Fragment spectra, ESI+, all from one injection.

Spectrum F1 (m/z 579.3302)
152.9955:6[C3H6O5P+] 162.9801:8[C4H4O5P+] 180.9902:49[C4H6O6P+] 199.0003:7[C4H8O7P+] 216.9902:9[C7H6O6P+] 219.0051:10[C7H8O6P+] 235.0010:31 237.0538:11 244.9844:17[C8H6O7P+] 262.9952:100 263.9994:11 281.0061:4 291.0631:4 319.0595:16 375.1210:5 393.1288:5[C16H26O9P+] 449.1943:9[C20H34O9P+] 576.4070:4
Assignment: Best ion formula, uncertain: C28H52O10P+. Another ion of the same compound would help confirm this. Eluted at 491 s.

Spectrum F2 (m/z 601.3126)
177.0289:4[C4H11NaO4P+] 179.0680:15[C8H12NaO3+] 259.0348:18 315.0973:42 316.1011:6 427.1853:2[C19H33NaO7P+] 443.1816:4[C19H33NaO8P+] 445.1956:2 471.1759:10[C20H33NaO9P+] 472.1824:2 499.2444:12 500.2487:4 501.2592:5 527.2393:17[C24H41NaO9P+ (C4H10O lost)] 528.2428:5 545.2500:18[C24H43NaO10P+ (C4H8 lost)] 546.2539:5 601.3127:100[C28H51NaO10P+ (precursor)]
Assignment: Likely formula C28H51O10P ([M+Na]+, ion C28H51NaO10P+). A better scan would help confirm this. Eluted at 493 s.

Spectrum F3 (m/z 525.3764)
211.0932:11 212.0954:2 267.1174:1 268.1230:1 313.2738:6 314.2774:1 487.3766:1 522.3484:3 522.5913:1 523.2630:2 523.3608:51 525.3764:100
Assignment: Likely formula C28H54O7 ([M+Na]+, ion C28H54NaO7+). Eluted at 511 s.

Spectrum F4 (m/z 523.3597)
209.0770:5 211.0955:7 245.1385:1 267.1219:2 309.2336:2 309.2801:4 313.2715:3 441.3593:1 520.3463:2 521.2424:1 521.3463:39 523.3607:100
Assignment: Best ion formula, uncertain: C28H52NaO7+. Eluted at 513 s.

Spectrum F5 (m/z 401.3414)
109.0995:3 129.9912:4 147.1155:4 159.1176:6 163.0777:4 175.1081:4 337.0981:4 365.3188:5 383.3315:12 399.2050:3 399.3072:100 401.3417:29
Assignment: Likely formula C27H44O2 ([M+H]+, ion C27H45O2+). Much of the strong signal is not assigned to this ion. Eluted at 534 s.

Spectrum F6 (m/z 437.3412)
107.0848:6[C8H11+] 135.1152:4[C10H15+] 173.1360:5 189.1686:4 233.1892:3[C16H25O+] 235.1696:5[C15H23O2+] 269.2293:3[C20H29+] 287.2369:4[C20H31O+] 419.3247:5 435.2732:3 437.3414:100[C30H45O2+ (precursor)]
Assignment: Best ion formula, uncertain: C30H45O2+. Eluted at 535 s.
Possible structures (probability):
- Gratiogenin, CC(C)(O)C1CCC(C)(C2CCC3(C)C4CC=C5C(CCC(O)C5(C)C)C4(C)C(=O)CC23C)O1 as [M+H-2H2O]+, p=20%
- CC1CCC2(C)CCC3(C)C(=CC=C4C5(C)CC=CC(C)(C(=O)O)C5CCC43C)C2C1C as [M+H]+, p=4%
- not listed, p=76%

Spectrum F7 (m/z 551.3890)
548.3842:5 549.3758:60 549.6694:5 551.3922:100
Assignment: Best ion formula, uncertain: C30H56NaO7+. A better scan would help confirm this. Eluted at 546 s.

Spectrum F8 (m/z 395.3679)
81.0711:24[C6H9+] 95.0872:33[C7H11+] 105.0713:19[C8H9+] 107.0867:25[C8H11+] 117.0688:15[C9H9+] 123.1161:16[C9H15+] 131.0846:24[C10H11+] 133.1003:52[C10H13+] 143.0867:25[C11H11+] 145.1010:92[C11H13+] 147.1162:69[C11H15+] 157.1018:26[C12H13+] 159.1174:100[C12H15+] 161.1335:22[C12H17+] 173.1329:31[C13H17+] 199.1479:34[C15H19+] 213.1657:24[C16H21+] 395.3687:67[C29H47+ (precursor)]
Assignment: Likely formula C29H50O2 ([M+H-2H2O]+, ion C29H47+). Class: Steroids and steroid derivatives. Eluted at 554 s.

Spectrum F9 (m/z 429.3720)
81.0700:5[C6H9+] 90.9761:7 95.0861:8[C7H11+] 107.0855:6[C8H11+] 109.1024:6[C8H13+] 133.0994:5[C10H13+] 157.1007:7[C12H13+] 158.9630:13 159.1151:8[C12H15+] 161.0954:5[C11H13O+] 171.1168:5[C13H15+] 173.1330:6[C13H17+] 175.1110:13[C12H15O+] 226.9511:8 393.3520:9[C29H45+ (2 H2O lost)] 411.3623:22[C29H47O+ (H2O lost)] 412.3637:5 429.3719:100[C29H49O2+ (precursor)]
Assignment: Tentatively CCC(CCC(C)C1CCC2C3C(=O)C=C4CC(O)CCC4(C)C3CCC12C)C(C)C or a related isomer (C29H48O2, [M+H]+). Class: Steroids and steroid derivatives. Eluted at 564 s.
Possible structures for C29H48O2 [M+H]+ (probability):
- CCC(CCC(C)C1CCC2C3C(=O)C=C4CC(O)CCC4(C)C3CCC12C)C(C)C, p=38%
- 6alpha-hydroxystigmast-4-en-3-one, CCC(CCC(C)C1CCC2C3CC(O)C4=CC(=O)CCC4(C)C3CCC12C)C(C)C, p=9%
- CCC(CCC(C)C1CCC2C3C(C=O)=C4CC(O)CCC4(C)C3CCC12C)C(C)C, p=8%
- CC(=O)C1C=C2CC(O)CCC2(C)C2CCC3(C)C(C(C)CCCC(C)C)CCC3C12, p=4%
- not listed, p=41%

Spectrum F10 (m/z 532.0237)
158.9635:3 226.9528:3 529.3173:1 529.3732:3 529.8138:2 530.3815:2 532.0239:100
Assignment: Reads as inorganic or metal-containing ion. A better scan would help confirm this. Eluted at 578 s.

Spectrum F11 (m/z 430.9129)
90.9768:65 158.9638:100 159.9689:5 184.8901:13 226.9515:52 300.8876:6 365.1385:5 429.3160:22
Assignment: Reads as salt cluster ion (C6H6O12Na7+). Eluted at 581 s.

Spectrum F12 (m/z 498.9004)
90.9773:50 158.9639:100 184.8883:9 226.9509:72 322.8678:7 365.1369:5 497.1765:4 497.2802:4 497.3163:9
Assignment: Reads as salt cluster ion (C7H3O10F6Na6+). Eluted at 595 s.

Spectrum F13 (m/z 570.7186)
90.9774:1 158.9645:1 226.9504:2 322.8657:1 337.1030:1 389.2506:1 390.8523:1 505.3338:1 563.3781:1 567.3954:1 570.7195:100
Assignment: Reads as inorganic or metal-containing ion. Eluted at 599 s.

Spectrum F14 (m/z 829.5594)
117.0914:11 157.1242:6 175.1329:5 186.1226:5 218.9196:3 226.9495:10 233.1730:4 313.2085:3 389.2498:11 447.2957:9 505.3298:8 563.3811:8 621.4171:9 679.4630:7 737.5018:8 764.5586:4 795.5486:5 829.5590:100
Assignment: Small ions: 157.1242 C9H17O2+. No confident formula. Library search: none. Eluted at 605 s.

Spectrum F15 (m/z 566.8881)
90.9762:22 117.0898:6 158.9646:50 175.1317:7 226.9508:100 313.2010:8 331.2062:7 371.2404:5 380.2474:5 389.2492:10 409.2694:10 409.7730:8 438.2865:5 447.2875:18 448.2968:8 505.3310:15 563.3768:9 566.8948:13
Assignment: Reads as salt cluster ion (C8O8F12Na5+). A better scan would help confirm this. Eluted at 605 s.

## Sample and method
Source: Homo sapiens
Instrument: impact
Preparation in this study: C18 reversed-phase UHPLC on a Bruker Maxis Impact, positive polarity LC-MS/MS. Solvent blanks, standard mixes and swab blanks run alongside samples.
Run details: material: Stool; method: C18 RP-UHPLC, positive mode, Bruker Maxis Impact
Title: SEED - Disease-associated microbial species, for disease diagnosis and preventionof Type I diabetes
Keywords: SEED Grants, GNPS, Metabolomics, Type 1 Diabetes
